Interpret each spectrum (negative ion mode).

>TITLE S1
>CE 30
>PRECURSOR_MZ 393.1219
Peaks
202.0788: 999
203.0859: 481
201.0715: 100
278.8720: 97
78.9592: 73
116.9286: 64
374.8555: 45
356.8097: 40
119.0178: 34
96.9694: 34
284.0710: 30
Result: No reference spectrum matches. Ranked ion formulas (unconfirmed): C19H22ClN2O5- 0.21. The spectrum may be mixed. Retention time: 420 s.

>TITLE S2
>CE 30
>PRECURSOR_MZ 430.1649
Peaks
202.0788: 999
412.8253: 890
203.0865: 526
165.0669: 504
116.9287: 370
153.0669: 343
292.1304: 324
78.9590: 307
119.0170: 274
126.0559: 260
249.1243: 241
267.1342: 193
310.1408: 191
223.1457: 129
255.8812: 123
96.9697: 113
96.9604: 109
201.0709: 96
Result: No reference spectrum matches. No formula scored well. The spectrum may be mixed. Retention time: 420 s.

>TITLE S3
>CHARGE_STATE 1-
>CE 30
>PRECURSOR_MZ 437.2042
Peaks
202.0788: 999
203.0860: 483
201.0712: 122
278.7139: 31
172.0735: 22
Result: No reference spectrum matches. Ranked ion formulas (unconfirmed): C20H29N4O7- 0.23. Retention time: 426 s.

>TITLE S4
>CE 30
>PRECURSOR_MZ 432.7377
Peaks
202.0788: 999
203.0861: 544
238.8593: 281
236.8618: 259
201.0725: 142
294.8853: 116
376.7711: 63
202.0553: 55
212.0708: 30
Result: Likely inorganic or metal-containing ion. Estimated probability 0.80. Retention time: 427 s.

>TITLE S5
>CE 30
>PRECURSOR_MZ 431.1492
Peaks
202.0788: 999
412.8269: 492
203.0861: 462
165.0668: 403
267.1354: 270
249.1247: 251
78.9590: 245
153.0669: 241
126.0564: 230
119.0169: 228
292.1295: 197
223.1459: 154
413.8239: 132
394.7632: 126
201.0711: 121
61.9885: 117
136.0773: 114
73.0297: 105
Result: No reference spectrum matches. No formula scored well. Retention time: 425 s.

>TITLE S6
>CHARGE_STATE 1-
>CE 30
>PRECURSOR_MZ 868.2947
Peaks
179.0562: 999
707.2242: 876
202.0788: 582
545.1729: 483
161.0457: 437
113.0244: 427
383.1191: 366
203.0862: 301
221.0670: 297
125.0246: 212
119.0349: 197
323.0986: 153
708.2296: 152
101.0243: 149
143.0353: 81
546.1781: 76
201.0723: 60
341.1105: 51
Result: Ion C32H54NO26-, likely [M-H]- of C32H55NO26; structure open. Likely class: Organooxygen compounds. Estimated probability 0.72. Retention time: 426 s.
Ranked candidates for C32H55NO26 [M-H]-: 21% alpha-Gal-(1->3)-Gal-(1->4)-GlcNAc-(1->3)-Gal-(1->4)-Glc, CC(=O)NC1C(OC2C(O)C(CO)OC(OC3C(CO)OC(O)C(O)C3O)C2O)OC(CO)C(OC2OC(CO)C(O)C(OC3OC(CO)C(O)C(O)C3O)C2O)C1O | 5% CC(=O)NC1C(OC2C(O)C(CO)OC(OC3C(CO)OC(O)C(O)C3O)C2O)OC(CO)C(OC2OC(CO)C(OC3OC(CO)C(O)C(O)C3O)C(O)C2O)C1O | 3% CC(=O)NC1C(OCC2OC(OC3C(CO)OC(O)C(O)C3O)C(O)C(OC3OC(CO)C(O)C(O)C3O)C2O)OC(CO)C(OC2OC(CO)C(O)C(O)C2O)C1O | 3% CC(=O)NC1C(O)OC(COC2OC(CO)C(O)C(OC3OC(CO)C(O)C(O)C3O)C2OC2OC(CO)C(O)C(O)C2O)C(OC2OC(C(O)CO)C(O)C2O)C1O | 3% CC(=O)NC1C(O)OC(CO)C(O)C1OC1OC(CO)C(O)C(O)C1OC1OC(CO)C(O)C(O)C1OC1OC(CO)C(O)C(O)C1OC1OC(CO)C(O)C(O)C1O | 65% none of these
Peak assignments: 707.2242 = C26H43O22- | 545.1729 = C20H33O17- | 383.1191 = C14H23O12- | 323.0986 = C12H19O10- | 221.0670 = C8H13O7- | 179.0562 = C6H11O6- | 161.0457 = C6H9O5- | 143.0353 = C6H7O4- | 125.0246 = C6H5O3- | 119.0349 = C4H7O4- | 113.0244 = C5H5O3- | 101.0243 = C4H5O3-

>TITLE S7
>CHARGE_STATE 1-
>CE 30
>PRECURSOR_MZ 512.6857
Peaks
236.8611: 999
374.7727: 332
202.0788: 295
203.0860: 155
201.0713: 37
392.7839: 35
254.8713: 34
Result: Likely inorganic or metal-containing ion. Estimated probability 0.80. Retention time: 427 s.

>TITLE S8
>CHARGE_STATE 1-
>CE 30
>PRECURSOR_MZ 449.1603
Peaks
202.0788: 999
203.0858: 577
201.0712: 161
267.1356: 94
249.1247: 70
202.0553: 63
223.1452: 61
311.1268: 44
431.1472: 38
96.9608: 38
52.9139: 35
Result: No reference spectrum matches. Ranked ion formulas (unconfirmed): C18H31N2O7P2- 0.09. Retention time: 423 s.

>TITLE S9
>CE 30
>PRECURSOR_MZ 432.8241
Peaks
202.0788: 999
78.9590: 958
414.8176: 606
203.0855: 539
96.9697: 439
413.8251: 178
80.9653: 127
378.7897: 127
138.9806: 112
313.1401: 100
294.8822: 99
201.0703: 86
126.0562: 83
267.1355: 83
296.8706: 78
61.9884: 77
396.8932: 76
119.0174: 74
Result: Likely inorganic or metal-containing ion. Estimated probability 0.80. Retention time: 422 s.

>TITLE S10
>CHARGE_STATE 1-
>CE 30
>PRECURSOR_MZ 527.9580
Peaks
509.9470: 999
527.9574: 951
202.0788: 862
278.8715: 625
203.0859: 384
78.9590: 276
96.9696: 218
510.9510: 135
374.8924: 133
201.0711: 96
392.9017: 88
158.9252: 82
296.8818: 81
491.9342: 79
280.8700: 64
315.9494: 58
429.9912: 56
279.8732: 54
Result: Likely inorganic or metal-containing ion. Estimated probability 0.80. Retention time: 423 s.

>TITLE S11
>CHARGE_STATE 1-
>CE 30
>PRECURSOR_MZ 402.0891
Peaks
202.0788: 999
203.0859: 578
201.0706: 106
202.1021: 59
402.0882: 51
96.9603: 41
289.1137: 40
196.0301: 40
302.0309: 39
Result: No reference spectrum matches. Ranked ion formulas (unconfirmed): C15H21N3O6PS- 0.20. Retention time: 424 s.

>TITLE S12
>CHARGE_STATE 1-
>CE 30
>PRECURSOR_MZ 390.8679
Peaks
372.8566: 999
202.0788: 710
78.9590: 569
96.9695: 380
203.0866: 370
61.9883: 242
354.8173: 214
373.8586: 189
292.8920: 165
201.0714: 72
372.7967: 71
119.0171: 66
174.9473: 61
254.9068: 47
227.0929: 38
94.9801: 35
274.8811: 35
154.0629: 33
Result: Likely inorganic or metal-containing ion. Estimated probability 0.80. Retention time: 424 s.

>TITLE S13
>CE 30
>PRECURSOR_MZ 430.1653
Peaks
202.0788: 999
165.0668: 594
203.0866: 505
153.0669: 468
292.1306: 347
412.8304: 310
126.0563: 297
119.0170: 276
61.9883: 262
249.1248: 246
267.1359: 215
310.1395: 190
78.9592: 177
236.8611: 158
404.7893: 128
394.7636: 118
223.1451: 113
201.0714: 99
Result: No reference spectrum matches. Ranked ion formulas (unconfirmed): C18H28N3O7S- 0.27. Retention time: 425 s.

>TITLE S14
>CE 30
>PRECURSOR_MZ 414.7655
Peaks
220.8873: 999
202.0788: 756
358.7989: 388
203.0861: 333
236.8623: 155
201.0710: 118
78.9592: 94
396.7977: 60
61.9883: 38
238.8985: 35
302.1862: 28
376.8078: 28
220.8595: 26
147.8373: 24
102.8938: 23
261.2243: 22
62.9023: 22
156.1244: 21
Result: Likely inorganic or metal-containing ion. Estimated probability 0.80. Retention time: 426 s.

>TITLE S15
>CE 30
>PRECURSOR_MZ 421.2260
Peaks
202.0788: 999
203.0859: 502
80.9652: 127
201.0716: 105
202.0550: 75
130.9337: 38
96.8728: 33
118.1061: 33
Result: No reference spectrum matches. Ranked ion formulas (unconfirmed): C20H37O7S- 0.19. The spectrum may be mixed. Retention time: 424 s.

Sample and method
Acquired on: Thermo Orbitrap Exploris 120
Run type: pooled QC
This injection: chromatography: HILIC; ACQUITY UPLC BEH Amide (150 x 2.1 mm, 1.7 μm); material: Tumor cells
Title: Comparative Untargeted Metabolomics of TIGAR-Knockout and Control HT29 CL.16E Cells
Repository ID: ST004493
